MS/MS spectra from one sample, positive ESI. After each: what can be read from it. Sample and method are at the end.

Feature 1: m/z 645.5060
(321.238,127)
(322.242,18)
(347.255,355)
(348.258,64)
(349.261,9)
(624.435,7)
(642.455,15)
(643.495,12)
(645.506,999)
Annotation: Ion formula probably C38H70NaO6+. tR 724 s.
Structure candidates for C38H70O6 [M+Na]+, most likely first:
- 0.16 CCCCCCCCC1OC1CCCCCCCC(=O)OCCOC(=O)CCCCCCCC1OC1CCCCCCCC
- 0.14 CCCCCCC(O)CC=CCCCCCCCC(=O)OCCOC(=O)CCCCCCCC=CCC(O)CCCCCC
- 0.70 other
Peaks:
- 321.238: C18H34NaO3+
- 347.255: C20H36NaO3+
- 645.506: precursor

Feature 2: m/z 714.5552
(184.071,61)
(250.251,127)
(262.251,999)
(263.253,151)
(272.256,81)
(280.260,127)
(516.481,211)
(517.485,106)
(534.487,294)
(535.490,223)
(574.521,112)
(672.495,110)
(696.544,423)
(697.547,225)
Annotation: Composition C40H76NO9+; not identified further. tR 716 s.

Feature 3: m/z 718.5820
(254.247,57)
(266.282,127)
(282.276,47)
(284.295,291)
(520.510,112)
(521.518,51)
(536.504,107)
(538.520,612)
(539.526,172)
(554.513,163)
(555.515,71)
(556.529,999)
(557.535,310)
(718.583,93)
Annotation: Tentatively the lipid HexCer 34:0;O3 (C40H79NO9, [M+H]+). tR 726 s.
Peaks:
- 254.247: C16H32NO+
- 284.295: C18H38NO+
- 520.510: C34H66NO2+
- 536.504: C34H66NO3+
- 538.520: C34H68NO3+
- 554.513: C34H68NO4+
- 556.529: C34H70NO4+
- 718.583: precursor

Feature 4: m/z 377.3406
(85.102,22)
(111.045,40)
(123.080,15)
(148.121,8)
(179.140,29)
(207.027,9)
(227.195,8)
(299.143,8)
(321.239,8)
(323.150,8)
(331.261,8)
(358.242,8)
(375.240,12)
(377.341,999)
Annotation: Ion formula probably C25H45O2+. This scan alone may not settle the call. tR 730 s.

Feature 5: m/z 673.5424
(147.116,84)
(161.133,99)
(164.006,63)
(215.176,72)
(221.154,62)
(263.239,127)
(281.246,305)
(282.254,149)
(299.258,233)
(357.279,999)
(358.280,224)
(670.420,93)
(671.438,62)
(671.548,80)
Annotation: Ion formula probably C42H73O6+. This scan alone may not settle the call. tR 729 s.
Peaks:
- 147.116: C11H15+
- 161.133: C12H17+
- 221.154: C14H21O2+
- 281.246: C18H33O2+
- 299.258: C18H35O3+
- 357.279: C24H37O2+

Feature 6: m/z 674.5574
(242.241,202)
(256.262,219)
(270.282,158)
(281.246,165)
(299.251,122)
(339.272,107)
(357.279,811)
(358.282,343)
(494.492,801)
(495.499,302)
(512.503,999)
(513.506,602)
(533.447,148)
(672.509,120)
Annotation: Ion formula probably C38H76NO8+. Likely class: Sphingolipids. tR 724 s.
Peaks:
- 256.262: C16H34NO+
- 281.246: C18H33O2+
- 357.279: C24H37O2+
- 494.492: C32H64NO2+
- 512.503: C32H66NO3+
- 513.506: C36H65O+

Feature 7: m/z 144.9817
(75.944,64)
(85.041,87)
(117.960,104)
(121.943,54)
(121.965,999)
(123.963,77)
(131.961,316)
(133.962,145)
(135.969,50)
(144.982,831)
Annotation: Reads as inorganic or metal-containing ion. tR 713 s.

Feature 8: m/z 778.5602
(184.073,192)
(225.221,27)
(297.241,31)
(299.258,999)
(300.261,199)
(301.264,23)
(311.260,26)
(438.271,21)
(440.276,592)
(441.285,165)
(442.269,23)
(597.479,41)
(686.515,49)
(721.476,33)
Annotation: Ion formula probably C41H81NO10P+. Likely class: Glycerophospholipids. tR 725 s.
Peaks:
- 184.073: C5H15NO4P+
- 299.258: C18H35O3+
- 440.276: C20H43NO7P+
- 441.285: C24H41O7+
- 686.515: C38H73NO7P+ loss of C3H8O3

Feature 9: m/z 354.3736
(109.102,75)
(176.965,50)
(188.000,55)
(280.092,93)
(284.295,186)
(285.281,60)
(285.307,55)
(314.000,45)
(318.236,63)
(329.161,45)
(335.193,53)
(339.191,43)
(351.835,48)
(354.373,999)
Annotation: Ion formula probably C23H48NO+. This scan alone may not settle the call. tR 728 s.

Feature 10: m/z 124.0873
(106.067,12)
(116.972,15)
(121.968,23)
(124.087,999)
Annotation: Ion formula probably C6H10N3+. This scan alone may not settle the call. tR 740 s.

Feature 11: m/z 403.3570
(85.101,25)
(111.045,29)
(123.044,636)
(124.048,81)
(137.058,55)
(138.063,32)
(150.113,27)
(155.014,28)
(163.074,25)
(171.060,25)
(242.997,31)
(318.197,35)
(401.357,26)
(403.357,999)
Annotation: Ion formula probably C27H47O2+. tR 734 s.
Peaks:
- 111.045: C6H7O2+
- 123.044: C7H7O2+
- 403.357: precursor

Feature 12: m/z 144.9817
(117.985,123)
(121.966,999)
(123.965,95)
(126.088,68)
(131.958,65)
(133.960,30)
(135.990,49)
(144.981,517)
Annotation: Reads as inorganic or metal-containing ion. tR 717 s.

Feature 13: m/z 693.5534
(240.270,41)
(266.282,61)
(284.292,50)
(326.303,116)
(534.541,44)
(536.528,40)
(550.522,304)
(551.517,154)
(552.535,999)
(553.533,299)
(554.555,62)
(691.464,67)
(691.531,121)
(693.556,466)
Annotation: Tentatively the lipid PE-Cer 35:0;O3 (C37H77N2O7P, [M+H]+). tR 710 s.
Peaks:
- 550.522: C35H68NO3+
- 552.535: C35H70NO3+
- 693.556: precursor

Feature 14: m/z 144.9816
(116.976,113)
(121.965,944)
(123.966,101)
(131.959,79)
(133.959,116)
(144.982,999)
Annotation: Reads as inorganic or metal-containing ion. tR 711 s.

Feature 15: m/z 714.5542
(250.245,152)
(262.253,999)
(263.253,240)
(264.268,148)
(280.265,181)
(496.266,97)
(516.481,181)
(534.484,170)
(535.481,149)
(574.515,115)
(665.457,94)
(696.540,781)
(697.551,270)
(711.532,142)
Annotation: Tentatively the lipid HexCer 34:2;O3 (C40H75NO9, [M+H]+). This scan alone may not settle the call. tR 714 s.
Peaks:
- 262.253: C18H32N+
- 264.268: C18H34N+
- 280.265: C18H34NO+
- 696.540: C40H74NO8+ loss of H2O
- 697.551: C40H75NO8+•

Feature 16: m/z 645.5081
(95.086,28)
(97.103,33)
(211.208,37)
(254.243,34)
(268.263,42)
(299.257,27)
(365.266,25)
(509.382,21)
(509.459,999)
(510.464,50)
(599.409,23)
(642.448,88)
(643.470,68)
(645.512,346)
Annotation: Ion formula probably C40H69O6+. This scan alone may not settle the call. tR 740 s.
Peaks:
- 509.459: C32H61O4+
- 645.512: precursor

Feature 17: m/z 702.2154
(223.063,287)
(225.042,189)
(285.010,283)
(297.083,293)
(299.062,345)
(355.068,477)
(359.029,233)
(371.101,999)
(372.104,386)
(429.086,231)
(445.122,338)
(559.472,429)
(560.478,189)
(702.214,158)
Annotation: Reads as siloxane background ion. tR 729 s.

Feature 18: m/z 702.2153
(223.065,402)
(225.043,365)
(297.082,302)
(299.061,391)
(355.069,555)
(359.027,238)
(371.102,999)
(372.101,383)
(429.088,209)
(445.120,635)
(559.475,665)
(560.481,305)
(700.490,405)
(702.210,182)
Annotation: Reads as siloxane background ion. This scan alone may not settle the call. tR 731 s.

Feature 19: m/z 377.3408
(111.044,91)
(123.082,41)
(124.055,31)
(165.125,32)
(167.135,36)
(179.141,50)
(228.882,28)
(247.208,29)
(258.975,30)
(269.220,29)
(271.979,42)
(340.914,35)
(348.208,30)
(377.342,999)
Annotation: Ion formula probably C25H45O2+. This scan alone may not settle the call. tR 731 s.

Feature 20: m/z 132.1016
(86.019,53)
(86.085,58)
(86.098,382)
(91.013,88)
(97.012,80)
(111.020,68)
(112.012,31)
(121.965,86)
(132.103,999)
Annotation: Composition C6H14NO2+; not identified further. This scan alone may not settle the call. tR 709 s.

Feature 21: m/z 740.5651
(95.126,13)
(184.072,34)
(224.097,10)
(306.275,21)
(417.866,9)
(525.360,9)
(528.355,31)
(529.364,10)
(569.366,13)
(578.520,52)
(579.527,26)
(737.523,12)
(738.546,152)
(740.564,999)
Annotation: Composition C40H79NNaO9+; not identified further. Another ion of the same compound would help confirm this. tR 728 s.

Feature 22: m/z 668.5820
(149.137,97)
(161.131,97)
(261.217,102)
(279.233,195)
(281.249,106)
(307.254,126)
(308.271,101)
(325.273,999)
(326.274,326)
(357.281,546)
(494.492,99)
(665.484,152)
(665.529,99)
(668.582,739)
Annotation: Ion formula probably C40H78NO6+. tR 725 s.

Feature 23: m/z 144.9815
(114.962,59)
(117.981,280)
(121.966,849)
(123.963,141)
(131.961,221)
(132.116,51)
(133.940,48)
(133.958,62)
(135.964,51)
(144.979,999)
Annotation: Reads as inorganic or metal-containing ion. tR 719 s.

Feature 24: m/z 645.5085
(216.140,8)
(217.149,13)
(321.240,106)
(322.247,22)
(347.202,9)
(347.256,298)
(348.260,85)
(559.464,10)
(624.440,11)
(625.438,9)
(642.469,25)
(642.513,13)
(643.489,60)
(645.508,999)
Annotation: Ion formula probably C40H69O6+. This scan alone may not settle the call. tR 726 s.
Peaks:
- 347.256: C22H35O3+
- 645.508: precursor

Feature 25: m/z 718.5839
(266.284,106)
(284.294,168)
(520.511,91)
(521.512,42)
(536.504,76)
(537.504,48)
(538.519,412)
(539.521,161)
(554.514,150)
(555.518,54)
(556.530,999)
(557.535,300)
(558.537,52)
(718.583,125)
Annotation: Tentatively the lipid HexCer 34:0;O3 (C40H79NO9, [M+H]+). tR 727 s.
Peaks:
- 266.284: C18H36N+
- 284.294: C18H38NO+
- 520.511: C34H66NO2+
- 536.504: C34H66NO3+
- 537.504: C38H65O+
- 538.519: C34H68NO3+
- 554.514: C34H68NO4+
- 556.530: C34H70NO4+

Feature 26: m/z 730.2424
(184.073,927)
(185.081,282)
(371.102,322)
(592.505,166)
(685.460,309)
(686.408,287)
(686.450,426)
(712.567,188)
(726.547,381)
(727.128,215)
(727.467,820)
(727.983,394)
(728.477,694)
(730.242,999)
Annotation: No confident formula. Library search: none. tR 730 s.

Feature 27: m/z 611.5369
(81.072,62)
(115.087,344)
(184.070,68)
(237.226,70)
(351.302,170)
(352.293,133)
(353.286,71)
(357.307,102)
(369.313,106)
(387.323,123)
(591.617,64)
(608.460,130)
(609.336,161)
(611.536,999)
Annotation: Composition C36H71N2O5+; not identified further. This scan alone may not settle the call. tR 720 s.

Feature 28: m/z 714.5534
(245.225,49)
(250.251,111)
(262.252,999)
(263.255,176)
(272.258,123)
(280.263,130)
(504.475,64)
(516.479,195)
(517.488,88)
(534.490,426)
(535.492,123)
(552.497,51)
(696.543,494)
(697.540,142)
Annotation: Tentatively the lipid HexCer 34:2;O3 (C40H75NO9, [M+H]+). tR 718 s.
Peaks:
- 245.225: C18H29+
- 250.251: C17H32N+
- 262.252: C18H32N+
- 272.258: C16H34NO2+
- 280.263: C18H34NO+
- 504.475: C33H62NO2+
- 516.479: C34H62NO2+
- 534.490: C34H64NO3+
- 552.497: C34H66NO4+
- 696.543: C40H74NO8+ loss of H2O

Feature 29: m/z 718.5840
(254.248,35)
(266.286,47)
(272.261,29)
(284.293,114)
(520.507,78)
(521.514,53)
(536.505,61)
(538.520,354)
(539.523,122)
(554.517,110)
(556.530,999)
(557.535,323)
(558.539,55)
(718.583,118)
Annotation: Tentatively the lipid HexCer 34:0;O3 (C40H79NO9, [M+H]+). tR 729 s.
Peaks:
- 284.293: C18H38NO+
- 520.507: C34H66NO2+
- 536.505: C34H66NO3+
- 538.520: C34H68NO3+
- 554.517: C34H68NO4+
- 556.530: C34H70NO4+
- 718.583: precursor

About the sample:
Sample origin: Mus musculus
Instrument: maXis
Preparation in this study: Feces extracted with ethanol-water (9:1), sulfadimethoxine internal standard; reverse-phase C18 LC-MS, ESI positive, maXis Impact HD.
Genotype: wild type
Time: 6 months
Extract: ethanol-water (9:1)
Treatment: normal chow diet
Method: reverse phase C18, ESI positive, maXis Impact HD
Antibiotics: none
Material: feces
Strain: C57Bl/6
Title: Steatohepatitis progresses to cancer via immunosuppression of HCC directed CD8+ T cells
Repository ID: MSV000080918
